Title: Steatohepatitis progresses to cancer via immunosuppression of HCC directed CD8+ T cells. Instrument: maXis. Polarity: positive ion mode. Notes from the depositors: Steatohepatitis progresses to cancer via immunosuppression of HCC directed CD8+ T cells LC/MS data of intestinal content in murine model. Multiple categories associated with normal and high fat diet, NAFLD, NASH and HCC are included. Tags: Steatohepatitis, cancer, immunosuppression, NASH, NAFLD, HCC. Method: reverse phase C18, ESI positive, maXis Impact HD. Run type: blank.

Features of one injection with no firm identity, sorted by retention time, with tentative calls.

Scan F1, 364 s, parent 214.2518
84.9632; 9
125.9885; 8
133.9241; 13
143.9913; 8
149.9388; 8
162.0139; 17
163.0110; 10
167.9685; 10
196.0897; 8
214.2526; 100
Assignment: Ion formula C14H32N+; adduct and structure open. This scan alone may not settle the call.

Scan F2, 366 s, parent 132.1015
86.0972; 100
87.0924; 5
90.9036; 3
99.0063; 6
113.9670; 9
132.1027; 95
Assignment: Tentatively Leucine, CC(C)CC(N)C(=O)O or a related isomer (C6H13NO2, [M+H]+). Likely class: Carboxylic acids and derivatives.
Chance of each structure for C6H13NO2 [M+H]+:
  Leucine, CC(C)CC(N)C(=O)O (60%)
  Isoleucine, CCC(C)C(N)C(=O)O (6%)
  not listed (34%)
Assigned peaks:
  132.1027 precursor
  86.0972 C5H12N+

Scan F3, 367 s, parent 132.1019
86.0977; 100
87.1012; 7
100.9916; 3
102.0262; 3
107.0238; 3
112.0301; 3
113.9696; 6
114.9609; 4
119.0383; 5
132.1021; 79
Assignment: Ion C6H14NO2+, likely [M+H]+ of C6H13NO2; structure open. This scan alone may not settle the call.
Chance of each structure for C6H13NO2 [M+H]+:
  Leucine, CC(C)CC(N)C(=O)O (23%)
  not listed (77%)
Assigned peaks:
  132.1021 precursor
  86.0977 C5H12N+

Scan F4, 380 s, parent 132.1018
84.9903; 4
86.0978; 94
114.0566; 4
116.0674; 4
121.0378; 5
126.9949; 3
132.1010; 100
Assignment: Tentatively Leucine, CC(C)CC(N)C(=O)O or a related isomer (C6H13NO2, [M+H]+). This scan alone may not settle the call.
Chance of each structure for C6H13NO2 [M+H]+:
  Leucine, CC(C)CC(N)C(=O)O (56%)
  Isoleucine, CCC(C)C(N)C(=O)O (8%)
  not listed (36%)
Assigned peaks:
  132.1010 precursor
  86.0978 C5H12N+

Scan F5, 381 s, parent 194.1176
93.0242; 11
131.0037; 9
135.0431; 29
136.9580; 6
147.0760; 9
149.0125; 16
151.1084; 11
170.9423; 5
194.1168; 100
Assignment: Ion formula probably C11H16NO2+.

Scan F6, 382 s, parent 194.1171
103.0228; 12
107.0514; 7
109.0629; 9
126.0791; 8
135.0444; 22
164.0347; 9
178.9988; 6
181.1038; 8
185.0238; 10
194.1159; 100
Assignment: Ion formula probably C11H16NO2+.

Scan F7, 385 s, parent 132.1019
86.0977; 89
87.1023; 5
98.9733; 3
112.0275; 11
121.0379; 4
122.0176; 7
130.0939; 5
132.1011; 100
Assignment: Tentatively Leucine, CC(C)CC(N)C(=O)O or a related isomer (C6H13NO2, [M+H]+).
Chance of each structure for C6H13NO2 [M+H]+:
  Leucine, CC(C)CC(N)C(=O)O (59%)
  Isoleucine, CCC(C)C(N)C(=O)O (7%)
  not listed (34%)
Assigned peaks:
  86.0977 C5H12N+

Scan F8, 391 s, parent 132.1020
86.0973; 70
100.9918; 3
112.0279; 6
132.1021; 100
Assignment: Ion C6H14NO2+, likely [M+H]+ of C6H13NO2; structure open. Likely class: Carboxylic acids and derivatives.
Chance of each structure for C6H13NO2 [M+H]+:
  Isoleucine, CCC(C)C(N)C(=O)O (26%)
  Leucine, CC(C)CC(N)C(=O)O (5%)
  not listed (69%)
Assigned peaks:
  132.1021 precursor
  86.0973 C5H12N+

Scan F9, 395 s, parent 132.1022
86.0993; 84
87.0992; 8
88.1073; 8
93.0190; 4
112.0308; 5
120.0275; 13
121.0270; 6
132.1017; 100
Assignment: Ion formula C6H14NO2+; adduct and structure open. This scan alone may not settle the call.

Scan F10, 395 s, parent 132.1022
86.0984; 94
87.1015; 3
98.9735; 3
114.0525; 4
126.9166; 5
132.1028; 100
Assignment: Ion formula C6H14NO2+; adduct and structure open.

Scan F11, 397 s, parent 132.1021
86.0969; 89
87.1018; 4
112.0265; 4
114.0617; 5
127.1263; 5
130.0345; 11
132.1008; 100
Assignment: Ion C6H14NO2+, likely [M+H]+ of C6H13NO2; structure open. This scan alone may not settle the call.
Chance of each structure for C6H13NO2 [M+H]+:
  Leucine, CC(C)CC(N)C(=O)O (41%)
  Isoleucine, CCC(C)C(N)C(=O)O (8%)
  not listed (51%)
Assigned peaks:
  132.1008 precursor
  86.0969 C5H12N+

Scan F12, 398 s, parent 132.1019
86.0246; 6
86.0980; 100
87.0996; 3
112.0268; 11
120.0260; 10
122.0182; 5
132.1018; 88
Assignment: Tentatively Leucine, CC(C)CC(N)C(=O)O or a related isomer (C6H13NO2, [M+H]+). Likely class: Carboxylic acids and derivatives.
Chance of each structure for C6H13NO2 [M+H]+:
  Leucine, CC(C)CC(N)C(=O)O (59%)
  Isoleucine, CCC(C)C(N)C(=O)O (7%)
  not listed (34%)
Assigned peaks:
  132.1018 precursor
  86.0980 C5H12N+

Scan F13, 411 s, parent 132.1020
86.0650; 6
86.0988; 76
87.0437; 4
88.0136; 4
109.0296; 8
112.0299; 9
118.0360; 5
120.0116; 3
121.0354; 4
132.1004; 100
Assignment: Ion formula C6H14NO2+; adduct and structure open.

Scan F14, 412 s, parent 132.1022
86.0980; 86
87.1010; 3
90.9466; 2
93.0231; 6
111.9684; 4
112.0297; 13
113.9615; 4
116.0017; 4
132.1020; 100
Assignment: Tentatively Leucine, CC(C)CC(N)C(=O)O or a related isomer (C6H13NO2, [M+H]+). Likely class: Carboxylic acids and derivatives.
Chance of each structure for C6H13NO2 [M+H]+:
  Leucine, CC(C)CC(N)C(=O)O (60%)
  Isoleucine, CCC(C)C(N)C(=O)O (7%)
  not listed (33%)
Assigned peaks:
  132.1020 precursor
  86.0980 C5H12N+

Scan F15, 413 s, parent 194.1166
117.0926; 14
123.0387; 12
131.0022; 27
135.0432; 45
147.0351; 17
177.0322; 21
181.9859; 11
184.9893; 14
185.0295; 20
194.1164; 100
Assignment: Ion formula probably C11H16NO2+. This scan alone may not settle the call.

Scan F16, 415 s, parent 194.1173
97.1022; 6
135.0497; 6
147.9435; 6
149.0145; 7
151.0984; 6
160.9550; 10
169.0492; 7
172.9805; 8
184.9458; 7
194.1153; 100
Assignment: Ion formula probably C11H16NO2+. This scan alone may not settle the call.

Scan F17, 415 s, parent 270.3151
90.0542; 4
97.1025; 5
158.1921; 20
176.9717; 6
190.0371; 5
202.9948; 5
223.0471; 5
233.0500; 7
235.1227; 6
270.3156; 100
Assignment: No annotation.

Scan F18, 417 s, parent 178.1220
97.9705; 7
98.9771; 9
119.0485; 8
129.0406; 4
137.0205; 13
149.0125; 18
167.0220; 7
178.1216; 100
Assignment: Ion formula probably C11H16NO+. This scan alone may not settle the call.

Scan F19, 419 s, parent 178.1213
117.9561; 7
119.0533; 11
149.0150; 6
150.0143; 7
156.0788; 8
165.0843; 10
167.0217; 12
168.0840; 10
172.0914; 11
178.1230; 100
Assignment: Ion formula C11H16NO+; adduct and structure open. This scan alone may not settle the call.

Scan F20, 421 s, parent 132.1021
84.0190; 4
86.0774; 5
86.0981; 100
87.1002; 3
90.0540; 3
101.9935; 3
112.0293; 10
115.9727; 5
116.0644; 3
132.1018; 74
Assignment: Ion C6H14NO2+, likely [M+H]+ of C6H13NO2; structure open. This scan alone may not settle the call.
Chance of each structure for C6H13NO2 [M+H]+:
  Leucine, CC(C)CC(N)C(=O)O (41%)
  Isoleucine, CCC(C)C(N)C(=O)O (8%)
  not listed (51%)
Assigned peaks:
  132.1018 precursor
  86.0981 C5H12N+

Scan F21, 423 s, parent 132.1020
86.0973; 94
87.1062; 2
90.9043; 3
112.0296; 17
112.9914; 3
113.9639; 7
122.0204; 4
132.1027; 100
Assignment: Tentatively Leucine, CC(C)CC(N)C(=O)O or a related isomer (C6H13NO2, [M+H]+).
Chance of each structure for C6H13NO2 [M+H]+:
  Leucine, CC(C)CC(N)C(=O)O (59%)
  Isoleucine, CCC(C)C(N)C(=O)O (6%)
  not listed (35%)
Assigned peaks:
  132.1027 precursor
  86.0973 C5H12N+

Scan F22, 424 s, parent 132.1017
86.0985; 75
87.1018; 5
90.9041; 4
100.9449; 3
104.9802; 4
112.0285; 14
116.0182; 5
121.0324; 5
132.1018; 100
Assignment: Ion formula C6H14NO2+; adduct and structure open. This scan alone may not settle the call.

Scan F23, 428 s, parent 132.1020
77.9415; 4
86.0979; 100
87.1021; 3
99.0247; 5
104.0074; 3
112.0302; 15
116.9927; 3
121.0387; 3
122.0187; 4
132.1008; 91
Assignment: Tentatively Leucine, CC(C)CC(N)C(=O)O or a related isomer (C6H13NO2, [M+H]+). This scan alone may not settle the call.
Chance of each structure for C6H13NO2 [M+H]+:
  Leucine, CC(C)CC(N)C(=O)O (60%)
  Isoleucine, CCC(C)C(N)C(=O)O (5%)
  not listed (35%)
Assigned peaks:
  132.1008 precursor
  86.0979 C5H12N+

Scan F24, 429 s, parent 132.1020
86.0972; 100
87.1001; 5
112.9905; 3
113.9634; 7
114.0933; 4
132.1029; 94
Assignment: Tentatively Leucine, CC(C)CC(N)C(=O)O or a related isomer (C6H13NO2, [M+H]+).
Chance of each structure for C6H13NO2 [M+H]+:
  Leucine, CC(C)CC(N)C(=O)O (61%)
  Isoleucine, CCC(C)C(N)C(=O)O (7%)
  not listed (32%)
Assigned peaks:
  132.1029 precursor
  86.0972 C5H12N+

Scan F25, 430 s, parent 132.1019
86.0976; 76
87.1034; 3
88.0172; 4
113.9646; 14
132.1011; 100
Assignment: Tentatively Leucine, CC(C)CC(N)C(=O)O or a related isomer (C6H13NO2, [M+H]+).
Chance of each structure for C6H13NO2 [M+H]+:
  Leucine, CC(C)CC(N)C(=O)O (61%)
  Isoleucine, CCC(C)C(N)C(=O)O (7%)
  not listed (32%)
Assigned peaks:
  132.1011 precursor
  86.0976 C5H12N+

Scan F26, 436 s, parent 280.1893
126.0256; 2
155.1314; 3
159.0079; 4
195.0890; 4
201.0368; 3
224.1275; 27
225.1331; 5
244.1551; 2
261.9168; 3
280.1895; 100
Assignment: Ion formula probably C16H26NO3+.
Assigned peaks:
  280.1895 precursor
  224.1275 C12H18NO3+

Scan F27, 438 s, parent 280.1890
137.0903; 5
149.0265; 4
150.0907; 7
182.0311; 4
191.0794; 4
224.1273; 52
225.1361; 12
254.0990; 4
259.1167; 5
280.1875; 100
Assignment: Ion formula probably C16H26NO3+.
Assigned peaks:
  280.1875 precursor
  224.1273 C12H18NO3+
  150.0907 C9H12NO+

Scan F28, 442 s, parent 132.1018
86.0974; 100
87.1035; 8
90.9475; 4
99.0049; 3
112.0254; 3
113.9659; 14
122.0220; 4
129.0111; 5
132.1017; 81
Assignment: Tentatively Leucine, CC(C)CC(N)C(=O)O or a related isomer (C6H13NO2, [M+H]+).
Chance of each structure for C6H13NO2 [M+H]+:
  Leucine, CC(C)CC(N)C(=O)O (61%)
  Isoleucine, CCC(C)C(N)C(=O)O (7%)
  not listed (32%)
Assigned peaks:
  132.1017 precursor
  86.0974 C5H12N+

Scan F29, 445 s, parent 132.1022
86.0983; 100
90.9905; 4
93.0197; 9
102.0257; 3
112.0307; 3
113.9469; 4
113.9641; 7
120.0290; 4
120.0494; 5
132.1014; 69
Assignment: Ion formula C6H14NO2+; adduct and structure open. This scan alone may not settle the call.

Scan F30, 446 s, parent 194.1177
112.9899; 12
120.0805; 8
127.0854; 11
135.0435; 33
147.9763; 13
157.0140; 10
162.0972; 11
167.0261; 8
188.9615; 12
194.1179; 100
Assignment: Ion formula probably C11H16NO2+.
